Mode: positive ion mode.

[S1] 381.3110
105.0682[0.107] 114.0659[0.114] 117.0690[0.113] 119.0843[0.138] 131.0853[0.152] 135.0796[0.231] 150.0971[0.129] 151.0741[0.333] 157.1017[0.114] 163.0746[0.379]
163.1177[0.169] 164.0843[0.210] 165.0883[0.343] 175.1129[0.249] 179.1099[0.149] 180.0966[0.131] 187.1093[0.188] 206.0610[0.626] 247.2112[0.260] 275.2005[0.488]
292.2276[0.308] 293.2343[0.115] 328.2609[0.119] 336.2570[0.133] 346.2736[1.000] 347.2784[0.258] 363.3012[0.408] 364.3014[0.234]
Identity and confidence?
Ion formula probably C22H41N2O3+. Eluted at 5.1 min.

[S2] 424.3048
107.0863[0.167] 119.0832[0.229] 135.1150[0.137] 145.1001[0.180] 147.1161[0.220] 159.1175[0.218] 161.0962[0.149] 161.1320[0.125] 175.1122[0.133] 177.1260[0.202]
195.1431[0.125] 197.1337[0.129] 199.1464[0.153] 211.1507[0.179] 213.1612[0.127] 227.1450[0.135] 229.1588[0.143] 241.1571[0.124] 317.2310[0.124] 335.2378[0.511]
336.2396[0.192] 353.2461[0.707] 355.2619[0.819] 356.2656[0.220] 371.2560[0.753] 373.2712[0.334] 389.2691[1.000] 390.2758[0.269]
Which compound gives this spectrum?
Ion C24H42NO5+, likely [M+NH4]+ of C24H38O5; structure open. Eluted at 5.2 min.

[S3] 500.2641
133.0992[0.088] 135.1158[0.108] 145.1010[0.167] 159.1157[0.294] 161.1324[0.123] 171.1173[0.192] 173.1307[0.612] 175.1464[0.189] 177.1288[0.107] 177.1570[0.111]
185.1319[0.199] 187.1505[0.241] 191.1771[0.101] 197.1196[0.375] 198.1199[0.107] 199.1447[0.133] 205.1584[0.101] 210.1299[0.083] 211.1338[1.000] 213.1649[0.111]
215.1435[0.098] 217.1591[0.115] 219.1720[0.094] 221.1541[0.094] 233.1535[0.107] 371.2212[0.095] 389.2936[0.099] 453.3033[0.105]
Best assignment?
Ion formula probably C28H38NO7+. Eluted at 5.1 min.

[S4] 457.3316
95.0852[0.300][C7H11+] 107.0854[0.418][C8H11+] 109.1002[0.315][C8H13+] 119.0859[0.576][C9H11+] 121.1002[0.425][C9H13+] 133.1016[0.618][C10H13+] 145.1008[0.694][C11H13+] 147.1164[0.812][C11H15+] 149.1340[0.302] 159.1151[0.628]
161.1321[0.828][C12H17+] 163.1476[0.390][C12H19+] 171.1156[0.398][C13H15+] 173.1324[0.707][C13H17+] 175.1488[0.699] 183.1035[0.306] 185.1329[0.424][C14H17+] 187.1467[0.940][C14H19+] 189.1637[1.000][C14H21+] 191.1438[0.335]
199.1468[0.659][C15H19+] 201.1634[0.737][C15H21+] 203.1774[0.324] 207.1759[0.328] 227.1800[0.359] 233.1546[0.686] 245.1552[0.283] 439.3200[0.284][C29H43O3+ (H2O lost)]
Identity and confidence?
Ion C29H45O4+, likely [M+H]+ of C29H44O4; structure open. Eluted at 5.4 min.
Structure candidates for C29H44O4 [M+H]+, most likely first: 30-Norhederagenin, C=C1CCC2(C(=O)O)CCC3(C)C(=CCC4C5(C)CCC(O)C(C)(CO)C5CCC43C)C2C1 (0.17); other (0.83)

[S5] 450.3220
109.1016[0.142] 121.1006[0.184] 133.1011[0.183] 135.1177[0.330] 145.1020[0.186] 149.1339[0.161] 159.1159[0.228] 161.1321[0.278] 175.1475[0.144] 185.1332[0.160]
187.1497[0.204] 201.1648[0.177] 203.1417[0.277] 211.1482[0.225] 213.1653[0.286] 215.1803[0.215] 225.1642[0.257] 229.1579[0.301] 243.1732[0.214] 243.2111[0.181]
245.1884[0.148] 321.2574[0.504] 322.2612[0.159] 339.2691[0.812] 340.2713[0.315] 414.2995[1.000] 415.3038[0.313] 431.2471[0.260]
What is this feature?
Glycoursodeoxycholic acid, CC(CCC(=O)NCC(=O)O)C1CCC2C3C(O)CC4CC(O)CCC4(C)C3CCC12C or a close isomer (C26H43NO5, [M+H]+). Eluted at 5.4 min.

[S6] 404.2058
77.0389[0.064][C6H5+] 85.0274[0.049][C4H5O2+] 91.0570[0.120] 93.0731[0.157] 105.0703[1.000][C8H9+] 109.0963[0.104] 111.0426[0.067] 121.0658[0.529] 122.0480[0.048] 122.0694[0.088]
129.0536[0.166][C6H9O3+] 136.0742[0.077] 147.1161[0.064][C11H15+] 159.0349[0.059] 162.0947[0.058] 175.1117[0.068][C12H15O+] 183.1201[0.050] 187.1498[0.066] 193.1336[0.064] 195.0685[0.051]
213.1218[0.050] 252.1882[0.075] 301.1656[0.102][C18H23NO3+•] 327.1430[0.049] 328.1537[0.056][C19H22NO4+ (C3H8O2 lost)] 353.2502[0.082] 389.2672[0.049] 401.2113[0.054]
What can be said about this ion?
Ion formula probably C22H30NO6+. Eluted at 5.3 min.

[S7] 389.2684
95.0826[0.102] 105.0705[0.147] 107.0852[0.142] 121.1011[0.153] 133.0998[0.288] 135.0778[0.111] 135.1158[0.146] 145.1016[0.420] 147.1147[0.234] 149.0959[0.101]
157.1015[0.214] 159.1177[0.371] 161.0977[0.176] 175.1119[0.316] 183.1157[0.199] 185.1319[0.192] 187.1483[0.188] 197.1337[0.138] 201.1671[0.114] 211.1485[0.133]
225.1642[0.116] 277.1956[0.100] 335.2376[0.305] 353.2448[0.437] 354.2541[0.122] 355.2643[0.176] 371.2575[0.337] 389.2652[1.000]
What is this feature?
Precursor loses H2O to 371.2575. Fragments with one fitting formula: 149.0959 C10H13O+, 121.1011 C9H13+, 107.0852 C8H11+. No confident formula. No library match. Eluted at 5.2 min.

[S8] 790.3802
105.0697[0.873][C8H9+] 106.0733[0.054] 111.0446[0.027] 119.0509[0.023] 121.0646[0.559][C8H9O+] 122.0688[0.033] 129.0541[0.143][C6H9O3+] 147.0652[0.228][C6H11O4+] 263.0912[0.021] 267.1227[0.472][C14H19O5+]
268.1261[0.059] 281.1017[0.048][C14H17O6+] 387.1798[1.000][C22H27O6+] 388.1832[0.253] 389.1869[0.043] 409.1620[0.292]
Identity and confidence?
Ion formula probably C44H56NO12+. Another ion of the same compound would help confirm this. Eluted at 5.3 min.

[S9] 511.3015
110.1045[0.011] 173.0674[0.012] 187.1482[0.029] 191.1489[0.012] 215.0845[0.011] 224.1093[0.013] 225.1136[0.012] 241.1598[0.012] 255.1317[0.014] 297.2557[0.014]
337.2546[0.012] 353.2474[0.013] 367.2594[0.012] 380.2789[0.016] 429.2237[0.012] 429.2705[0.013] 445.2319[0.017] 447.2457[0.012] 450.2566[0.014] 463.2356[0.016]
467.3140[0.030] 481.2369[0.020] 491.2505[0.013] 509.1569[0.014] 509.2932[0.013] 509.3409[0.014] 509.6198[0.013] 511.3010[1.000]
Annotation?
Ion formula probably C29H44NaO6+. A better scan would help confirm this. Eluted at 4.9 min.

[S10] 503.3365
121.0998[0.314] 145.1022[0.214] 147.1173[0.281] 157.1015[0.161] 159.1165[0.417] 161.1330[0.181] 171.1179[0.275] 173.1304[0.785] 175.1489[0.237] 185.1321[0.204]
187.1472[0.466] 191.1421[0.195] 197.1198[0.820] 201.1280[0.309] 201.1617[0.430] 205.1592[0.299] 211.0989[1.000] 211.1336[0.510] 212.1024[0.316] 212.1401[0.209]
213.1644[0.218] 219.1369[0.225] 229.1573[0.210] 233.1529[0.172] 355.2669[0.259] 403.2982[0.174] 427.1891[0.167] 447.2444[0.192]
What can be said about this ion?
Ion formula C30H47O6+; adduct and structure open. Eluted at 5.0 min.

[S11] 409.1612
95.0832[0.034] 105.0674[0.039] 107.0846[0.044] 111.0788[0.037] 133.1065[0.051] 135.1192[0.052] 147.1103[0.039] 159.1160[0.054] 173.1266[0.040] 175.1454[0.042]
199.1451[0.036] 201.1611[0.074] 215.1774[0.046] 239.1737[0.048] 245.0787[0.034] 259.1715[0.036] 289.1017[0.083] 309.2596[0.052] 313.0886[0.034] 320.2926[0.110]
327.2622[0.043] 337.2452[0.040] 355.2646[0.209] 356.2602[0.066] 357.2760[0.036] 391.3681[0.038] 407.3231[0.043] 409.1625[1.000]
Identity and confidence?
Ion formula probably C22H26NaO6+. A better scan would help confirm this. Eluted at 5.5 min.

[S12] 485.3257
109.1007[0.162][C8H13+] 119.0848[0.239][C9H11+] 121.1019[0.230] 131.0856[0.185][C10H11+] 133.1014[0.256][C10H13+] 145.1008[0.329][C11H13+] 147.1158[0.372][C11H15+] 149.1329[0.260][C11H17+] 159.1164[0.549][C12H15+] 161.1326[0.689][C12H17+]
171.1156[0.156][C13H15+] 173.1321[1.000][C13H17+] 174.1354[0.184] 175.1458[0.312] 185.1329[0.276][C14H17+] 187.1479[0.614][C14H19+] 189.1622[0.438] 191.1422[0.168][C13H19O+] 199.1483[0.284][C15H19+] 201.1635[0.476][C15H21+]
203.1792[0.293][C15H23+] 205.1576[0.152][C14H21O+] 219.1376[0.313][C14H19O2+] 231.1392[0.211] 233.1534[0.195][C15H21O2+] 245.1527[0.213][C16H21O2+] 423.2900[0.222] 467.3121[0.167]
What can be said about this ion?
Ion C30H45O5+, likely [M+H]+ of C30H44O5; structure open. Class: Prenol lipids. Eluted at 5.0 min.

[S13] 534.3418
110.0586[0.020] 111.0599[0.027] 128.0694[0.029] 133.1030[0.031] 147.1155[0.034] 166.0889[0.022] 173.1357[0.033] 193.1235[0.037] 206.1171[0.041][C12H16NO2+] 313.2162[0.024]
353.2528[0.020] 371.2570[0.021] 387.2729[0.028] 439.2755[0.022] 462.3109[0.020] 480.3129[0.043] 498.3198[0.208][C30H44NO5+ (2 H2O lost)] 499.3225[0.089] 516.3318[1.000][C30H46NO6+ (H2O lost)] 517.3329[0.231]
518.3389[0.027] 534.3403[0.332][precursor]
Identity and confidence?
Ion formula probably C30H48NO7+. A better scan would help confirm this. Eluted at 5.2 min.

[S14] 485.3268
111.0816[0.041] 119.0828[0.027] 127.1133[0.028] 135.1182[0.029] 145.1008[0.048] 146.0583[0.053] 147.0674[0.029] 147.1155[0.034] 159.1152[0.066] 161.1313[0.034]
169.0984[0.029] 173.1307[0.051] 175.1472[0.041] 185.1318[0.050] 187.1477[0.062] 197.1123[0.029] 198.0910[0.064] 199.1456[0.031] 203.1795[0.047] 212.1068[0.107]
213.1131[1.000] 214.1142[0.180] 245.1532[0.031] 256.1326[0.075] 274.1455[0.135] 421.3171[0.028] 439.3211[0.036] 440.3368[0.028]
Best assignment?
Ion formula probably C30H45O5+. A better scan would help confirm this. Eluted at 5.4 min.

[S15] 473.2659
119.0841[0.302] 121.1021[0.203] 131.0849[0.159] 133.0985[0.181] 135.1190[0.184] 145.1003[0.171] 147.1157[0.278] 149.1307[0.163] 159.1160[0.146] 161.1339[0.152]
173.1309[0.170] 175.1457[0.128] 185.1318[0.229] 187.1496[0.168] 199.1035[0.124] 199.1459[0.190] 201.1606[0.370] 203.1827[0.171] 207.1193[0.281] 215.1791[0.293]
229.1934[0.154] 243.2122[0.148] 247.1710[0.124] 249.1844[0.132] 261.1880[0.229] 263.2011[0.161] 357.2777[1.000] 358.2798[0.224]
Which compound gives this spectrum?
Fragments with one fitting formula: 159.1160 C12H15+, 145.1003 C11H13+, 131.0849 C10H11+. No confident formula. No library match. Eluted at 5.2 min.

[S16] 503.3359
121.1016[0.396][C9H13+] 133.1010[0.328][C10H13+] 145.1012[0.594][C11H13+] 147.1160[0.538][C11H15+] 159.1170[0.668][C12H15+] 161.1320[0.753][C12H17+] 163.1480[0.337][C12H19+] 171.1163[0.458][C13H15+] 173.1327[0.673][C13H17+] 175.1468[0.639][C13H19+]
185.1334[0.409] 187.1479[1.000][C14H19+] 189.1632[0.599][C14H21+] 191.1425[0.316][C13H19O+] 199.1478[0.583][C15H19+] 201.1635[0.824][C15H21+] 203.1423[0.435][C14H19O+] 213.1640[0.333][C16H21+] 217.1586[0.362][C15H21O+] 219.1387[0.409]
233.1530[0.790][C15H21O2+] 235.1701[0.446] 247.1711[0.356] 339.2356[0.435] 421.3096[0.571][C29H41O2+ (CH6O4 lost)] 439.3185[0.675][C29H43O3+ (CH2O2 + H2O lost)] 449.3041[0.525][C30H41O3+ (3 H2O lost)] 467.3155[0.353][C30H43O4+ (2 H2O lost)]
Which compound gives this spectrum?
[M+H]+ of C30H46O6; probably ilexgeninA, CC1CCC2(C(=O)O)CCC3(C)C(=CCC4C5(C)CCC(O)C(C)(C(=O)O)C5CCC43C)C2C1(C)O or a near isomer. Eluted at 5.4 min.
Structure candidates for C30H46O6 [M+H]+, most likely first: ilexgeninA, CC1CCC2(C(=O)O)CCC3(C)C(=CCC4C5(C)CCC(O)C(C)(C(=O)O)C5CCC43C)C2C1(C)O (0.11); 16-Hydroxygypsogenic acid, CC1(C)CCC2(C(=O)O)C(O)CC3(C)C(=CCC4C5(C)CCC(O)C(C)(C(=O)O)C5CCC43C)C2C1 (0.05); other (0.84)

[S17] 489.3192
111.0800[0.404][C7H11O+] 119.0849[0.365][C9H11+] 121.1020[0.378] 131.0856[0.263][C10H11+] 133.1011[0.259][C10H13+] 145.1011[0.585][C11H13+] 147.1163[0.402][C11H15+] 149.0946[0.302] 149.1331[0.278] 159.1182[0.482]
161.1336[0.602] 169.0991[0.221] 173.1326[0.756][C13H17+] 175.1468[0.440][C13H19+] 183.1154[0.252][C14H15+] 185.1353[0.231] 187.1482[0.810][C14H19+] 189.1642[0.268][C14H21+] 191.1421[1.000][C13H19O+] 197.1163[0.246][C11H17O3+]
201.1627[0.234][C15H21+] 205.1185[0.345] 205.1584[0.357][C14H21O+] 217.1591[0.226][C15H21O+] 397.3067[0.246] 407.2886[0.254] 408.2938[0.248] 425.3041[0.673][C28H41O3+ (CH2O2 + H2O lost)]
Annotation?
Ion C29H45O6+, likely [M+H]+ of C29H44O6; structure open. Eluted at 4.9 min.
Structure candidates for C29H44O6 [M+H]+, most likely first: CC1(C)CCC2(C(=O)O)CCC3=C(CCC4C3(C)CCC3C4(C)CC(O)C(O)C3(C)C(=O)O)C2C1 (0.15); other (0.85)

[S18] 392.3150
107.0836[0.322] 121.1013[0.308][C9H13+] 133.1012[0.386][C10H13+] 135.1166[0.348][C10H15+] 145.1006[0.427][C11H13+] 147.1163[0.761][C11H15+] 149.1314[0.577][C11H17+] 159.1157[0.433][C12H15+] 161.1323[0.809][C12H17+] 173.1320[0.288][C13H17+]
175.1499[0.284] 185.1308[0.336] 187.1490[0.507] 199.1491[0.475] 201.1627[0.601][C15H21+] 211.1476[0.283][C16H19+] 213.1613[0.434] 215.1791[1.000][C16H23+] 227.1783[0.314] 309.2572[0.639][C23H33+ (CH9NO3 lost)]
319.2411[0.316] 321.2574[0.354][C24H33+ (H9NO3 lost)] 327.2684[0.801][C23H35O+ (CH7NO2 lost)] 337.2505[0.594] 339.2679[0.444][C24H35O+ (2 H2O + NH3 lost)] 355.2631[0.901] 356.2668[0.435] 356.2946[0.557][C24H38NO+ (2 H2O lost)]
What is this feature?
[M+H]+ of C24H41NO3; a weak lead is CC(CCC(N)=O)C1CCC2C3CCC4CC(O)CCC4(C)C3CC(O)C12C or something close to it. Class: Steroids and steroid derivatives. A better scan would help confirm this. Eluted at 5.5 min.
Structure candidates for C24H41NO3 [M+H]+, most likely first: CC(CCC(N)=O)C1CCC2C3CCC4CC(O)CCC4(C)C3CC(O)C12C (0.31); CC(CCC(N)=O)C1CCC2C3C(O)CC4CC(O)CCC4(C)C3CCC12C (0.09); other (0.60)

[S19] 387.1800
85.0284[0.027] 91.0534[0.026] 93.0694[0.076][C7H9+] 103.0518[0.028] 105.0693[1.000][C8H9+] 106.0711[0.143] 119.0500[0.116] 121.0651[0.133][C8H9O+] 123.1219[0.021] 129.0564[0.026]
153.0705[0.031] 161.0953[0.033] 161.1289[0.032] 167.0206[0.025] 171.0790[0.023] 173.1337[0.029] 243.1721[0.029] 255.9832[0.021] 290.9278[0.024] 313.0800[0.022]
Which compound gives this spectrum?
Ion C22H27O6+, likely [M+H]+ of C22H26O6; structure open. A better scan would help confirm this. Eluted at 5.2 min.
Structure candidates for C22H26O6 [M+H]+, most likely first: Cc1ccc(C2OC3COC(c4ccc(C)cc4)OC3C(C(O)CO)O2)cc1 (0.33); Cc1ccc(C2OCC(C(O)C(O)C3COC(c4ccc(C)cc4)O3)O2)cc1 (0.10); Cc1ccc(C2OC3COC(c4ccccc4C)OC3C(C(O)CO)O2)cc1 (0.05); Cc1cccc(C2OC3COC(c4cccc(C)c4)OC3C(C(O)CO)O2)c1 (0.04); Cc1ccccc1C1OC2COC(c3ccccc3C)OC2C(C(O)CO)O1 (0.03); other (0.45)

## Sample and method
Species: Mus musculus
Instrument: impact
Method: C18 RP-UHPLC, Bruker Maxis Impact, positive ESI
Material: caecum tissue
Health: healthy
Extract: methanol-water (1:1)
Dataset: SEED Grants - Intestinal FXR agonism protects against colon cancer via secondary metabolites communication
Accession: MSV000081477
